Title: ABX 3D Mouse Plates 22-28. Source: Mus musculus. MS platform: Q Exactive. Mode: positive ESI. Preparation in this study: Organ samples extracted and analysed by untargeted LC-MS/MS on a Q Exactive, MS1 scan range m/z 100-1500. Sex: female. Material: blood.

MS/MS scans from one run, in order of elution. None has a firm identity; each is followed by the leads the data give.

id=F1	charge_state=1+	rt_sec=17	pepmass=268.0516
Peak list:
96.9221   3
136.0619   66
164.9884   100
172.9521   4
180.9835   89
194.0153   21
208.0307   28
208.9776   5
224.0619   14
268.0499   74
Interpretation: Precursor loses CO2 to 224.0619, C2H4O2 to 208.0307. Fragments with one fitting formula: 136.0619 C5H6N5+. Formula: undetermined. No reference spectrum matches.

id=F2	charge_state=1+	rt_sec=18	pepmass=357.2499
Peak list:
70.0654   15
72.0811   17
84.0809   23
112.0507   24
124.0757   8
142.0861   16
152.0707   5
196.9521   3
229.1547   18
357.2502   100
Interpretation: Tentative composition C17H33N4O4+. Confidence 0.56.
Fragment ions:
- 357.2502: C17H33N4O4+ precursor
- 229.1547: C11H21N2O3+
- 152.0707: C8H10NO2+
- 142.0861: C7H12NO2+
- 124.0757: C7H10NO+
- 112.0507: C4H6N3O+
- 84.0809: C5H10N+
- 72.0811: C4H10N+
- 70.0654: C4H8N+

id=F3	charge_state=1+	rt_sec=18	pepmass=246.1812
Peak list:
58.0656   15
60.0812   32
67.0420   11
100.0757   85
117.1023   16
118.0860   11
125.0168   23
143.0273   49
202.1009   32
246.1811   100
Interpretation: Ion C11H24N3O3+, likely [M]+ of C11H24N3O3; structure open. Confidence 0.87.
Fragment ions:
- 246.1811: C11H24N3O3+ precursor
- 118.0860: C5H12NO2+
- 117.1023: C5H13N2O+
- 100.0757: C5H10NO+
- 60.0812: C3H10N+
- 58.0656: C3H8N+
Structure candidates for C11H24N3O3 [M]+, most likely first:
- C[N+](C)(C)CC(=O)NC(CCCCN)C(=O)O (in silico), p=0.19
- C[N+](C)(C)CC(=O)NCCCCC(N)C(=O)O, p=0.08
- not listed, p=0.73

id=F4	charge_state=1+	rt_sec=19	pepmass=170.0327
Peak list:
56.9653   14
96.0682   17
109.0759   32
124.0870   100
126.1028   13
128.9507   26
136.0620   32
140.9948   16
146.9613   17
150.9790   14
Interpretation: Reads as inorganic or metal-containing ion. A better scan would help confirm this. Confidence 0.78.

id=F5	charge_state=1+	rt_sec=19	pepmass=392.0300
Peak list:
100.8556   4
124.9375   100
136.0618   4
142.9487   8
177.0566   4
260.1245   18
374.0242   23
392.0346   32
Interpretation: Reads as inorganic or metal-containing ion. Confidence 0.80.

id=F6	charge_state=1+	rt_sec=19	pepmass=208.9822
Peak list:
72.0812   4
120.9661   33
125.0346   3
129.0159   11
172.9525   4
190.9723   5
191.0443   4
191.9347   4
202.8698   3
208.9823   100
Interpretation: Tentatively 3-phosphoglyceric acid, O=C(O)C(O)COP(=O)(O)O or a related isomer (C3H7O7P, [M+Na]+). Confidence 0.56.
Fragment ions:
- 208.9823: C3H7NaO7P+ precursor
- 190.9723: C3H5NaO6P+ loss of H2O
- 129.0159: C3H6NaO4+ loss of HPO3
- 120.9661: H3NaO4P+ loss of C3H4O3
Structure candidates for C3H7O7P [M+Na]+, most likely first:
- 3-phosphoglyceric acid, O=C(O)C(O)COP(=O)(O)O, p=0.34
- 2-phosphoglyceric acid, O=C(O)C(CO)OP(=O)(O)O, p=0.27
- not listed, p=0.39

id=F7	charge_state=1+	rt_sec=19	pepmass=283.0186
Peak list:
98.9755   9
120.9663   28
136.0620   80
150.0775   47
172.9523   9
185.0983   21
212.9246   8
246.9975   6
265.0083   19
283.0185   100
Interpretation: Ion C6H13NaO9P+, likely [M+Na]+ of C6H13O9P; structure open. Much of the strong signal is not assigned to this ion.

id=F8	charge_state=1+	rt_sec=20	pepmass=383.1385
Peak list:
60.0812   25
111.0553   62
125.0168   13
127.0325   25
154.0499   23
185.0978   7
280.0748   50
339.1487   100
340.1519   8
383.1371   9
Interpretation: Ion C16H23N4O5S+, likely [M+H]+ of C16H22N4O5S; structure open. Likely class: Lactams. Confidence 0.74.
Fragment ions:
- 383.1371: C16H23N4O5S+ precursor
- 339.1487: C15H23N4O3S+ loss of CO2
- 280.0748: C12H14N3O3S+
- 154.0499: C7H8NO3+
- 127.0325: C5H7N2S+
- 125.0168: C5H5N2S+
- 111.0553: C5H7N2O+
- 60.0812: C3H10N+

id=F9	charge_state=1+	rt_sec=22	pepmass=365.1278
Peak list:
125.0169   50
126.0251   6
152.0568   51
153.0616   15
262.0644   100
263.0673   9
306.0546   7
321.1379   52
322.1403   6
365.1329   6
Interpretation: Tentative composition C16H21N4O4S+. Confidence 0.82.
Fragment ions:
- 321.1379: C15H21N4O2S+ loss of CO2
- 306.0546: C13H12N3O4S+ loss of C3H9N
- 262.0644: C12H12N3O2S+
- 125.0169: C5H5N2S+
Structure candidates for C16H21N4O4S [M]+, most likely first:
- C[N+](C)(C)C(Cc1cnc(SCc2ccc([N+](=O)[O-])cc2)[nH]1)C(=O)O (in silico), p=0.20
- not listed, p=0.80

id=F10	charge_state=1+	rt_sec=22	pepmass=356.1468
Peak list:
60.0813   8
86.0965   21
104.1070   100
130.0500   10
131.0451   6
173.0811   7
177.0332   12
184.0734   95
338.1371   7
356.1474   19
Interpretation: A weak lead: LPC 5:1;O, C13H26NO8P, [M+H]+. Confidence 0.88.
Fragment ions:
- 356.1474: C13H27NO8P+ precursor
- 338.1371: C13H25NO7P+ loss of H2O
- 184.0734: C5H15NO4P+
- 173.0811: C8H13O4+
- 130.0500: C5H8NO3+
- 104.1070: C5H14NO+
- 86.0965: C5H12N+
- 60.0813: C3H10N+

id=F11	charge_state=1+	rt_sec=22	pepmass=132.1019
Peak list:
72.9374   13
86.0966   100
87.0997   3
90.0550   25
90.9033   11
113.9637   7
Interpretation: Tentatively Leucine, CC(C)CC(N)C(=O)O or a related isomer (C6H13NO2, [M+H]+). Likely class: Carboxylic acids and derivatives. Confidence 0.54.
Fragment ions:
- 90.0550: C3H8NO2+ loss of C3H6
- 86.0966: C5H12N+ loss of CH2O2
Structure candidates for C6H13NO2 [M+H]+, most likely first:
- Leucine, CC(C)CC(N)C(=O)O, p=0.54
- Isoleucine, CCC(C)C(N)C(=O)O, p=0.06
- not listed, p=0.40

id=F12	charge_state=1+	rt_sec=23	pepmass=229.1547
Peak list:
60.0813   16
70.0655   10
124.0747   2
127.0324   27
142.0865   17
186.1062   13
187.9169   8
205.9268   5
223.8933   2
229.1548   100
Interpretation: Composition C11H21N2O3+; not identified further. A better scan would help confirm this.

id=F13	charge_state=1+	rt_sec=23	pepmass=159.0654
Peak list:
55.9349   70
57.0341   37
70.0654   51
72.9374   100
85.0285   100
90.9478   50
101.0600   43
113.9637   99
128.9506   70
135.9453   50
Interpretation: Fragments with one fitting formula: 101.0600 C5H9O2+, 85.0285 C4H5O2+. Formula: undetermined. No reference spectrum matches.

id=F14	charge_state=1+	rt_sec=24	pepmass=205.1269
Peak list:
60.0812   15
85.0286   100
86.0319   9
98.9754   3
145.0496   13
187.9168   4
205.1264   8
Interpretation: Formula: undetermined. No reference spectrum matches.

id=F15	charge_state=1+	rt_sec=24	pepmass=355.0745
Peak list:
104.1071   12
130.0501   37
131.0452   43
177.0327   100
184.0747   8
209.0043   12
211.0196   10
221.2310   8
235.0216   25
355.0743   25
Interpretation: [M+H]+ of C10H18N4O6S2; probably Cys-Gly disulfide, NC(CSSCC(N)C(=O)NCC(=O)O)C(=O)NCC(=O)O or a near isomer. Likely class: Carboxylic acids and derivatives. Confidence 0.71.
Fragment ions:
- 355.0743: C10H19N4O6S2+ precursor
- 235.0216: C7H11N2O3S2+
- 209.0043: C5H9N2O3S2+
- 184.0747: C4H14N3O3S+
- 177.0327: C5H9N2O3S+
- 131.0452: C4H7N2O3+
- 130.0501: C5H8NO3+
- 104.1071: C5H14NO+
Structure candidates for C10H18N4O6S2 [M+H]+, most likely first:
- Cys-Gly disulfide, NC(CSSCC(N)C(=O)NCC(=O)O)C(=O)NCC(=O)O, p=0.71
- not listed, p=0.29

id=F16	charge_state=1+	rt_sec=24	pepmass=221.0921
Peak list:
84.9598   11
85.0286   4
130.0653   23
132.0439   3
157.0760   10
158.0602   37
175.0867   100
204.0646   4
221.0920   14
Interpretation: [M+H]+ of C11H12N2O3; best candidate, uncertain: Oxindolylalanine, NC(CC1C(=O)Nc2ccccc21)C(=O)O. Confidence 0.64.
Fragment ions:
- 221.0920: C11H13N2O3+ precursor
- 175.0867: C10H11N2O+ loss of CH2O2
- 158.0602: C10H8NO+ loss of CH5NO2
- 157.0760: C10H9N2+ loss of CH2O2 + H2O
- 130.0653: C9H8N+ loss of C2H5NO3
Structure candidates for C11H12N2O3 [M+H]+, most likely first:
- Oxindolylalanine, NC(CC1C(=O)Nc2ccccc21)C(=O)O, p=0.64
- O=C(O)C1CC2c3ccccc3NOC2N1, p=0.04
- 2-(3-amino-2-oxo-3,4-dihydro-1H-quinolin-4-yl)acetic acid, NC1C(=O)Nc2ccccc2C1CC(=O)O, p=0.04
- O=C(O)C1CC2(O)c3ccccc3NC2N1, p=0.03
- not listed, p=0.25

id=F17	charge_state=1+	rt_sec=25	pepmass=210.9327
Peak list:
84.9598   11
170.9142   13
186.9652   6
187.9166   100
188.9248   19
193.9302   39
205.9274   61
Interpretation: Reads as inorganic or metal-containing ion. Confidence 0.80.

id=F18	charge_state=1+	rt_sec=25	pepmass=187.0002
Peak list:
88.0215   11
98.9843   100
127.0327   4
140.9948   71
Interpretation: [M+H]+ of C3H7O7P, probably 3-phosphoglyceric acid, O=C(O)C(O)COP(=O)(O)O. Likely class: Organooxygen compounds. Confidence 0.72.
Fragment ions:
- 140.9948: C2H6O5P+ loss of CH2O2
- 98.9843: H4O4P+ loss of C3H4O3
Structure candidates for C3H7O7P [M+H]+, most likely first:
- 3-phosphoglyceric acid, O=C(O)C(O)COP(=O)(O)O, p=0.72
- 2-phosphoglyceric acid, O=C(O)C(CO)OP(=O)(O)O, p=0.07
- not listed, p=0.21

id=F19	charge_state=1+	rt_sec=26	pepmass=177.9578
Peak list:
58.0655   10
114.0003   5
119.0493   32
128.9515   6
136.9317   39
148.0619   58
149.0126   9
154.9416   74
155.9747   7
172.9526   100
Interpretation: Reads as inorganic or metal-containing ion. Confidence 0.80.

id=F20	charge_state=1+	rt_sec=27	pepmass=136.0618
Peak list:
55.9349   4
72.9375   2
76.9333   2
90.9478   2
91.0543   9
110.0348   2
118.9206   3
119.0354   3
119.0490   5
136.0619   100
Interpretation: Tentative composition C5H6N5+.

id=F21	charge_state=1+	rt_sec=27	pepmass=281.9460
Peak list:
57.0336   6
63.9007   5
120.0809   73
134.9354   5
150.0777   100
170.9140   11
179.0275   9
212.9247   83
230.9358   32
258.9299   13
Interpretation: Reads as inorganic or metal-containing ion. A better scan would help confirm this. Confidence 0.78.

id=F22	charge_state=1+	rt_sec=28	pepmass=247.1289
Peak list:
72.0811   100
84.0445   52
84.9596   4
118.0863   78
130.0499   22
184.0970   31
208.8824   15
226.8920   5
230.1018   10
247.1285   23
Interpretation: [M+H]+ of C10H18N2O5, probably gamma-glutamylvaline, CC(C)C(NC(=O)CCC(N)C(=O)O)C(=O)O. Likely class: Carboxylic acids and derivatives. Confidence 0.70.
Fragment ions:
- 247.1285: C10H19N2O5+ precursor
- 230.1018: C10H16NO5+ loss of NH3
- 184.0970: C9H14NO3+ loss of CH5NO2
- 130.0499: C5H8NO3+ from *C(=O)CCC(N)C(=O)O
- 118.0863: C5H12NO2+ from *NC(C(=O)O)C(C)C
- 84.0445: C4H6NO+
- 72.0811: C4H10N+ valine immonium
Structure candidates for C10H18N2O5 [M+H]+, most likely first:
- gamma-glutamylvaline, CC(C)C(NC(=O)CCC(N)C(=O)O)C(=O)O, p=0.70
- 2-amino-5-[[(1S)-1-carboxybutyl]amino]-5-oxopentanoic acid, CCCC(NC(=O)CCC(N)C(=O)O)C(=O)O, p=0.04
- not listed, p=0.26

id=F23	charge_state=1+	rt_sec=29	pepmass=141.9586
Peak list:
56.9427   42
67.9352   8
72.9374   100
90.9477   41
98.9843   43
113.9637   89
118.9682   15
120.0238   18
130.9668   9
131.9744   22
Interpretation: Reads as inorganic or metal-containing ion. Confidence 0.80.

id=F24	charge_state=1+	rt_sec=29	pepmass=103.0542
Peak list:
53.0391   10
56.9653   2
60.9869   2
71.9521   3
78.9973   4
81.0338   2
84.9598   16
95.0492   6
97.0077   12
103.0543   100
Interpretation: Composition C8H7+; not identified further. A better scan would help confirm this.

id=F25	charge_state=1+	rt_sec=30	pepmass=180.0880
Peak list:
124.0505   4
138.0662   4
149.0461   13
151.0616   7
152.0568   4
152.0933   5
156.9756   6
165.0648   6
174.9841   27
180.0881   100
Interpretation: Tentative composition C7H10N5O+.

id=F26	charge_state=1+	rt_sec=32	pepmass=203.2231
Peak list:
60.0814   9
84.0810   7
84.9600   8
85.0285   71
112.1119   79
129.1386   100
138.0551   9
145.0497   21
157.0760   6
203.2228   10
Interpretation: Best structure, with high confidence: Spermine, NCCCNCCCCNCCCN (C10H26N4, [M+H]+). Much of the strong signal is not assigned to this ion.

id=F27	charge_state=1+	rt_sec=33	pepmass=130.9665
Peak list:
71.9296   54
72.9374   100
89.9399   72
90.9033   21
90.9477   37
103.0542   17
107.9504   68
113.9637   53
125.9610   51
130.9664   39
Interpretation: Reads as iron adduct ion (FeC2H5NO2+). Confidence 0.97.

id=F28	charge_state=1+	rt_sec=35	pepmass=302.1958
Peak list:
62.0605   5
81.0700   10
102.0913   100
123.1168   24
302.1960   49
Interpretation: [M+H]+ of C15H27NO5; best candidate, uncertain: CC1(C)CC(OC(=O)CCC(=O)O)CC(C)(C)N1CCO. Confidence 0.64.
Fragment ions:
- 302.1960: C15H28NO5+ precursor
- 123.1168: C9H15+
- 102.0913: C5H12NO+
- 81.0700: C6H9+
- 62.0605: C2H8NO+
Structure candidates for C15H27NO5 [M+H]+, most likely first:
- CC1(C)CC(OC(=O)CCC(=O)O)CC(C)(C)N1CCO, p=0.64
- CC1(C)CC(O)CC(C)(C)N1CCOC(=O)CCC(=O)O, p=0.05
- CCON1C(C)(C)CC(OC(=O)CCC(=O)O)CC1(C)C, p=0.04
- CC(O)N1C(C)(C)CC(OC(=O)CCC(=O)O)CC1(C)C, p=0.03
- not listed, p=0.24

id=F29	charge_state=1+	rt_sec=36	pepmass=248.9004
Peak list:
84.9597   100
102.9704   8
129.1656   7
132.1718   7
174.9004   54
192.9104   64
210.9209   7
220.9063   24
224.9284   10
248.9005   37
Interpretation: Reads as inorganic or metal-containing ion. Confidence 0.80.

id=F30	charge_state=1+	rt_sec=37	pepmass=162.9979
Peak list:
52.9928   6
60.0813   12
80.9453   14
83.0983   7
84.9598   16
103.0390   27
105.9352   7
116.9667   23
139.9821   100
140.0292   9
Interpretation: Reads as inorganic or metal-containing ion. Confidence 0.80.
